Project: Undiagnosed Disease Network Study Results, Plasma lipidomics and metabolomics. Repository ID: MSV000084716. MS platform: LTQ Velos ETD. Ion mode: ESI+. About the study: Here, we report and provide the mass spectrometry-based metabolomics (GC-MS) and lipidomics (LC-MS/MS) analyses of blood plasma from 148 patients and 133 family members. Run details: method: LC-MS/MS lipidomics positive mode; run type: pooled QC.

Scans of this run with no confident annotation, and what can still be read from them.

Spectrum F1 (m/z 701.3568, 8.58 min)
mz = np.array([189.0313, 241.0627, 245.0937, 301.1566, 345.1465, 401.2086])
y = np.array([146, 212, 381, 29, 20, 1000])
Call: Fragment formulas: 401.2086 C20H34O6P+, 245.0937 C11H18O4P+, 241.0627 C11H14O4P+, 189.0313 C7H10O4P+. Tentative composition C35H59O10P2+. Confidence 0.75.

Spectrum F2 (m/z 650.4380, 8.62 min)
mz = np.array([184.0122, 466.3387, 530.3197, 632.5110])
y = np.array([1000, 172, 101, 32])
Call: Tentative composition C33H65NO9P+. This scan alone may not settle the call. Confidence 0.77.

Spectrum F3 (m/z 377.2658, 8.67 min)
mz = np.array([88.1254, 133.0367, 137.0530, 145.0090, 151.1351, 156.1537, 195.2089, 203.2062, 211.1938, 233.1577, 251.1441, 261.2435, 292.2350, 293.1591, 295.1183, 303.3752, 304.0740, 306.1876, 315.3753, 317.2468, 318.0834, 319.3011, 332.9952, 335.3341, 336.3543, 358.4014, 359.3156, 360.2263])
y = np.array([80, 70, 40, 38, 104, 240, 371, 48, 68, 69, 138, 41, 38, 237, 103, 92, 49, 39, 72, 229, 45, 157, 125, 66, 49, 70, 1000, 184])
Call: Tentative composition C21H38NaO4+. Another ion of the same compound would help confirm this.

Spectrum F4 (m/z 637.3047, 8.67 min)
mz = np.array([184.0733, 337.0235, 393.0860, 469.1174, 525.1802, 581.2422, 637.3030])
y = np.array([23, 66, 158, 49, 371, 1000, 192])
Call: Ranked ion formulas (unconfirmed): C29H49O15+ (score 0.89, explains 96%). The first would be C29H48O15 as [M+H]+. Assuming C29H49O15+: fragments: 581.2422 C25H41O15+, 525.1802 C21H33O15+, 469.1174 C17H25O15+, 393.0860 C11H21O15+, 337.0235 C7H13O15+. Losses from the precursor: C4H8 to 581.2422.

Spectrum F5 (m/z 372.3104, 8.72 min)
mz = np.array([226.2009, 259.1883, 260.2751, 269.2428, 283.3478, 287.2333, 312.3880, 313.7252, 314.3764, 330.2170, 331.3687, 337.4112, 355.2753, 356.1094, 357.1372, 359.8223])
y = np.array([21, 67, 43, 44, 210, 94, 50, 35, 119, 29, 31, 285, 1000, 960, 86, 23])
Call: Tentative composition C21H42NO4+. Some main peaks are unassigned, so the spectrum may be mixed.

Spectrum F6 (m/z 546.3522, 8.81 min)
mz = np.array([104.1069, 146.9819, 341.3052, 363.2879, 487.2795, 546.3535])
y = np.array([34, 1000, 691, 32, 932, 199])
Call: Peaks explained: 487.2795 C23H45NaO7P+, 341.3052 C21H41O3+, 146.9819 C2H5NaO4P+. Probably LPC 18:0, C26H54NO7P, as [M+Na]+. Confidence 0.74.

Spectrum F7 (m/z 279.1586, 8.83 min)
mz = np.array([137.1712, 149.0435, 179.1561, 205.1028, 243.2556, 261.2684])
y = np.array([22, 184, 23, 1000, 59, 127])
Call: Composition C16H23O4+; not identified further. This scan alone may not settle the call.

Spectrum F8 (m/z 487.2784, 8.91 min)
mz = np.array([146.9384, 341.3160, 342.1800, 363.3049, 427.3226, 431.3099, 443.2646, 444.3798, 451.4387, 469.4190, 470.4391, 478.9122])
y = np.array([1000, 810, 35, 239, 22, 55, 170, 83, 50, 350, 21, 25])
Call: Tentative composition C23H45NaO7P+. This scan alone may not settle the call. Some main peaks are unassigned, so the spectrum may be mixed.

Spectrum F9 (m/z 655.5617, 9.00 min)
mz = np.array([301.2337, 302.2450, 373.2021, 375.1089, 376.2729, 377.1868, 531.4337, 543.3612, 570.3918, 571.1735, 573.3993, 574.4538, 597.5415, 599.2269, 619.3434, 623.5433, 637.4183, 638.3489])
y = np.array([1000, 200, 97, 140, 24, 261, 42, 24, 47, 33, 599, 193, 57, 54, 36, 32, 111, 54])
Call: Tentative composition C38H75N2O6+. This scan alone may not settle the call.

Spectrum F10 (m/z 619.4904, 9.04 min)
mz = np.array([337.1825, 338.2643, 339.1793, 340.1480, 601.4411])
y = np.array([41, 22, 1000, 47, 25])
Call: Tentative composition C36H68NaO6+. This scan alone may not settle the call.

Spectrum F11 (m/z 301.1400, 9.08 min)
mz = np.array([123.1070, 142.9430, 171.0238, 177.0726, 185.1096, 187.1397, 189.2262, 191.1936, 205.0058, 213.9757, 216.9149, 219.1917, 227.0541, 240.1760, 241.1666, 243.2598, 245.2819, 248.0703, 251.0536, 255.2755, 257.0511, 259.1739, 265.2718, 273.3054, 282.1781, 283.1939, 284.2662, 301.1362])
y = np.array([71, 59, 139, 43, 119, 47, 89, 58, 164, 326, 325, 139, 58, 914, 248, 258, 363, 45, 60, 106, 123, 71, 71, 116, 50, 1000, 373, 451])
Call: Tentative composition C16H22NaO4+. This scan alone may not settle the call. Some main peaks are unassigned, so the spectrum may be mixed.

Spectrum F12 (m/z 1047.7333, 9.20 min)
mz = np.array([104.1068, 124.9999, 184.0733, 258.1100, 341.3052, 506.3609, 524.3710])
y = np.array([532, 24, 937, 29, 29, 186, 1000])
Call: Peaks explained: 184.0733 C5H15NO4P+, 104.1068 C5H14NO+. Composition C52H109N2O14P2+; not identified further. Likely class: Glycerophospholipids. Confidence 0.99.

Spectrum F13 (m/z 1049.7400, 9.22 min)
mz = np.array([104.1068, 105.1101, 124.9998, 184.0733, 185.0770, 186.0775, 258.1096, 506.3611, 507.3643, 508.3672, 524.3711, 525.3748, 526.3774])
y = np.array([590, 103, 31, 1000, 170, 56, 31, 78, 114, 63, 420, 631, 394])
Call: Composition C52H109N2O14P2+; not identified further. What was isolated is the M+2 isotope of that ion.

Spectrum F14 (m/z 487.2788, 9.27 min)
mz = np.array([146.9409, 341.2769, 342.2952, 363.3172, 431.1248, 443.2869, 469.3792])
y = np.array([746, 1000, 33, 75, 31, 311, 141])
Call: Tentative composition C23H45NaO7P+. This scan alone may not settle the call.

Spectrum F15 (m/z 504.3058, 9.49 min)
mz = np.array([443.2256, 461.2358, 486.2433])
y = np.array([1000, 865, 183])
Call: Tentative composition C23H48NNaO7P+. This scan alone may not settle the call. Some main peaks are unassigned, so the spectrum may be mixed.

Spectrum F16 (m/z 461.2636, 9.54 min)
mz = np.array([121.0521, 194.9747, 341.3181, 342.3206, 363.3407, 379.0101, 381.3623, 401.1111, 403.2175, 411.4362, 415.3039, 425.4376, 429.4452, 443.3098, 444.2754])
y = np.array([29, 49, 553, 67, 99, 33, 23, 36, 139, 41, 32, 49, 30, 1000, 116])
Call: Composition C21H43NaO7P+; not identified further. This scan alone may not settle the call. Some main peaks are unassigned, so the spectrum may be mixed.

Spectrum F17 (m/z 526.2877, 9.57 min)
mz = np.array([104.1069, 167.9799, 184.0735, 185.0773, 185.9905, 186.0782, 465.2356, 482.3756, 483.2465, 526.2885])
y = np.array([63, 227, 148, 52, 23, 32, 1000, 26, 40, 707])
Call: Ranked ion formulas (unconfirmed): C27H41N3NaO6+ (score 0.09, explains 88%). Fragments with one fitting formula: 104.1069 C5H14NO+.

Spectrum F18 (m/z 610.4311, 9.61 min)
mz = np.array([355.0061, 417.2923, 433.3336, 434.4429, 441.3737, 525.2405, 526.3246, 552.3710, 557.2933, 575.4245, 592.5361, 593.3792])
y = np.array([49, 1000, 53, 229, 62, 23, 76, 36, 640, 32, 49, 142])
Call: Tentative composition C34H60NO8+. This scan alone may not settle the call. Some main peaks are unassigned, so the spectrum may be mixed.

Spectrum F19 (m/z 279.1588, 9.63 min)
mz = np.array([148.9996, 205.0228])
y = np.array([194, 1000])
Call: Composition C16H23O4+; not identified further. This scan alone may not settle the call. Some main peaks are unassigned, so the spectrum may be mixed.
